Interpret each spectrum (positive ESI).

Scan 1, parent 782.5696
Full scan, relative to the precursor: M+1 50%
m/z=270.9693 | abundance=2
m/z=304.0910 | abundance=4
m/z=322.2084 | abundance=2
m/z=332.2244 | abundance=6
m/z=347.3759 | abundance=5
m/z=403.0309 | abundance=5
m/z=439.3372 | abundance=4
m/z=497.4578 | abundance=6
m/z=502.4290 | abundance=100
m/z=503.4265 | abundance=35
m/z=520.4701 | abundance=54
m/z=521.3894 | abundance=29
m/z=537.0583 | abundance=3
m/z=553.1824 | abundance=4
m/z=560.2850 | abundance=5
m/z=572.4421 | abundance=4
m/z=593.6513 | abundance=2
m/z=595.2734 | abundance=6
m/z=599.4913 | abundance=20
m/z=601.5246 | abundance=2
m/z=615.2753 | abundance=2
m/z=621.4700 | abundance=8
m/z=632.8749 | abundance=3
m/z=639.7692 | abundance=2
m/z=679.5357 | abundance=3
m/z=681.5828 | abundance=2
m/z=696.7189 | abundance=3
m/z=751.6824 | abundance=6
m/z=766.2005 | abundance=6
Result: Tentatively the lipid PC 36:4 (C44H80NO8P, [M+H]+). This scan alone may not settle the call. RT 91.7 min. CE 35.
Annotated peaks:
- 497.4578 C31H61O4+
- 599.4913 C38H65NO4+•

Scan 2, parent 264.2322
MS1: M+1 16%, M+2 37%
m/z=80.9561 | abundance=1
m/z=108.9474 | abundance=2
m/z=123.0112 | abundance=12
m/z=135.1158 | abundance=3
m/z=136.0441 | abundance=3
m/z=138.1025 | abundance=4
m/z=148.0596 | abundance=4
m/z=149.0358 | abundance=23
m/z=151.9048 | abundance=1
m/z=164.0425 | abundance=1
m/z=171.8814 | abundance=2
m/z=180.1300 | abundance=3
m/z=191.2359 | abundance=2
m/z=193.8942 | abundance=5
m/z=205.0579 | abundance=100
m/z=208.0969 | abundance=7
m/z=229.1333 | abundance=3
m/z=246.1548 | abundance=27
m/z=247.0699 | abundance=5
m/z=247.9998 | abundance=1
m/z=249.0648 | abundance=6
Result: Best ion formula, uncertain: C17H30NO+. This scan alone may not settle the call. Much of the strong signal is not assigned to this ion. RT 92.1 min. CE 35.

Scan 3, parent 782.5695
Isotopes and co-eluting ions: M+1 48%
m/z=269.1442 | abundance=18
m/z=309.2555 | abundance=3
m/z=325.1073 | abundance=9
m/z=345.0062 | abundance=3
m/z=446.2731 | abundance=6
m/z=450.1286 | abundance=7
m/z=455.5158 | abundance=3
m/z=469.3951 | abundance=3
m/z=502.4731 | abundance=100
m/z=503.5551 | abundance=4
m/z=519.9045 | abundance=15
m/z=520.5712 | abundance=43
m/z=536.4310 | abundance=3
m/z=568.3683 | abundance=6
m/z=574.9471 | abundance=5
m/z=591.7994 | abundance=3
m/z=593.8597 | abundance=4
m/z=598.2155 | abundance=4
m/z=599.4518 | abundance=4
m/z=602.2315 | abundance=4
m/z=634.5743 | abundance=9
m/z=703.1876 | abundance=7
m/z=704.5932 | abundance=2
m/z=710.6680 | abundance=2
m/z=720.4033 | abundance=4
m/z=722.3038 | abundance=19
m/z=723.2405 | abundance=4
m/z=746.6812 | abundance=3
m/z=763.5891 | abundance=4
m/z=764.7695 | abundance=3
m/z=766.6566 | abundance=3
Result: Tentatively the lipid PC 36:4 (C44H80NO8P, [M+H]+). RT 91.8 min. CE 35.
Annotated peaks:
- 325.1073 C19H17O5+
- 503.5551 C36H71+
- 634.5743 C40H76NO4+

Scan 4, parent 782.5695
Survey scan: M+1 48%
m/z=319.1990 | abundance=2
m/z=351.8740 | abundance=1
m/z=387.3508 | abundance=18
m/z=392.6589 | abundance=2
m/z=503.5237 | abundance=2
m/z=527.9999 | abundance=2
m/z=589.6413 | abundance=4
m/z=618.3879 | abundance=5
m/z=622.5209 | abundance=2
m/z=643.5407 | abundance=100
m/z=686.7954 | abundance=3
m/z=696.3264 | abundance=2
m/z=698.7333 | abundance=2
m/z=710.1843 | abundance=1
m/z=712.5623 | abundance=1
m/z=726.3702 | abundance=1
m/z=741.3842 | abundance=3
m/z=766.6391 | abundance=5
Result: C44H81NO8P+; most likely C44H80NO8P as [M+H]+. No structure assigned. RT 91.8 min. CE 35.
Annotated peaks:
- 387.3508 C26H45NO+•
- 643.5407 C38H76O5P+

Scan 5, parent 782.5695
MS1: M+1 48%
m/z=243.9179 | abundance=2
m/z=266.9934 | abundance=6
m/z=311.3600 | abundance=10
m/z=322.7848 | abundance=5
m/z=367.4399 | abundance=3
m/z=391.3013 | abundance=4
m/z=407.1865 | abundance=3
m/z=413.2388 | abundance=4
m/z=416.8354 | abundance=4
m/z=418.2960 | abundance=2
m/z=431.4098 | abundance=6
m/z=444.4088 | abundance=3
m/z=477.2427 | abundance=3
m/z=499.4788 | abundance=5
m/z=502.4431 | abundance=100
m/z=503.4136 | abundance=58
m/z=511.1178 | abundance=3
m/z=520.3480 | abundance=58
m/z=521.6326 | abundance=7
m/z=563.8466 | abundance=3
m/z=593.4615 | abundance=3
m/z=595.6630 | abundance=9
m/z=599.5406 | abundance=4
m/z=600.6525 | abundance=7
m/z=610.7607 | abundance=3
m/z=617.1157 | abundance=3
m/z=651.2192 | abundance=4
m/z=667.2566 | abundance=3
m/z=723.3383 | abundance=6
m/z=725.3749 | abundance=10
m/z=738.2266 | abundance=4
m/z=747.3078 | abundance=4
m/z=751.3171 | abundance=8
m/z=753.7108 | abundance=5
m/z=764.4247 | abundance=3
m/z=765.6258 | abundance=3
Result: Best ion formula, uncertain: C44H81NO8P+. This scan alone may not settle the call. RT 91.8 min. CE 35.

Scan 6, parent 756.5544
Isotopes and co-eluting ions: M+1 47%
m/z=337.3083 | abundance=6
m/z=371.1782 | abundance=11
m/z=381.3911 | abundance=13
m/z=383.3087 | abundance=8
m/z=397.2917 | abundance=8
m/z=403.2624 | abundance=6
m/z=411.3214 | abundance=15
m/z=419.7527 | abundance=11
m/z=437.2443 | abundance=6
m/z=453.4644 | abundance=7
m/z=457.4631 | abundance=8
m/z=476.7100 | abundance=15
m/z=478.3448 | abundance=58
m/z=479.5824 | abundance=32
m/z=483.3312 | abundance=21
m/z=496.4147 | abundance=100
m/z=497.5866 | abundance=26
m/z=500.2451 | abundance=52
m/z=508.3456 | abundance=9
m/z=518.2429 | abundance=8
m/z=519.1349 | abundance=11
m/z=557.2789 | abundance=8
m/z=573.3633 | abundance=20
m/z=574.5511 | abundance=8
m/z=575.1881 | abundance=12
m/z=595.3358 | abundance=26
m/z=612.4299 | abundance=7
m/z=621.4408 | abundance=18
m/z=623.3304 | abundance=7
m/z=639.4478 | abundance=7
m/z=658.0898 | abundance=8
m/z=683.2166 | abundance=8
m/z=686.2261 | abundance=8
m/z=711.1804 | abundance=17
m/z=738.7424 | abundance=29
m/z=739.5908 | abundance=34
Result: Tentatively the lipid PC 34:3 (C42H78NO8P, [M+H]+). Much of the strong signal is not assigned to this ion. RT 91.9 min. CE 35.

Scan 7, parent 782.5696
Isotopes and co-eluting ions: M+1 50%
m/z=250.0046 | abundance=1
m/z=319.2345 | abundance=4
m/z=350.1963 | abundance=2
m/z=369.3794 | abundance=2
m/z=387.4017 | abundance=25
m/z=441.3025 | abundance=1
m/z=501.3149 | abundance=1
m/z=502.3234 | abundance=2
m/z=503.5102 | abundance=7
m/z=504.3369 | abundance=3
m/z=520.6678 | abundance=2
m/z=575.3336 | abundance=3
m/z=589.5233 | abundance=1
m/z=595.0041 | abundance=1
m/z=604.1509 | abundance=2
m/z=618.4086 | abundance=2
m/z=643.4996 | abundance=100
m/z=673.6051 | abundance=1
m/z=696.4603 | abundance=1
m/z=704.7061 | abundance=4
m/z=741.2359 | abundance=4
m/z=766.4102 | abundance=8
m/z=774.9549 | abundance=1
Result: Best ion formula, uncertain: C44H81NO8P+. This scan alone may not settle the call. RT 91.7 min. CE 35.

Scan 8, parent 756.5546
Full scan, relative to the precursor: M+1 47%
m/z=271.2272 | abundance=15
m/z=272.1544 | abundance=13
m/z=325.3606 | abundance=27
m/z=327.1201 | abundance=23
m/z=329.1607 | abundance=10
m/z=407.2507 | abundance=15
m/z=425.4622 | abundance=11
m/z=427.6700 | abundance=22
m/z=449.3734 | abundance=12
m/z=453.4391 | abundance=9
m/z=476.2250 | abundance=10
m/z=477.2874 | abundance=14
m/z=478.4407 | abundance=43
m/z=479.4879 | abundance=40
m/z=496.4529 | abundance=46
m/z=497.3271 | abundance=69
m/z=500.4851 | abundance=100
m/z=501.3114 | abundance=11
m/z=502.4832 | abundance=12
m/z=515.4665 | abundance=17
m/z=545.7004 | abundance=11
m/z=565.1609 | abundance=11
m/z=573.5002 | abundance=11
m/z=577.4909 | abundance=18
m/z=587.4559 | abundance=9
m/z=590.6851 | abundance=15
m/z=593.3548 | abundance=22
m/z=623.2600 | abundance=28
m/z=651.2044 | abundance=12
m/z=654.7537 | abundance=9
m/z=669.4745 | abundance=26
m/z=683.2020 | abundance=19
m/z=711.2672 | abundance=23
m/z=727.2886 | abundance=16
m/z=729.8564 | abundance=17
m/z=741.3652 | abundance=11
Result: Best ion formula, uncertain: C42H79NO8P+. RT 92.0 min. CE 35.

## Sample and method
Listed for the study as a whole: Petroselinum crispum, blank sample
Acquired on: LTQ-FT (Thermo Fisher Scientific)
Sample: treatment: greenhouse grown, 34S labeled; tissue: shoot; organism: Petroselinum crispum
Study: LC-MS analysis of parsley
Repository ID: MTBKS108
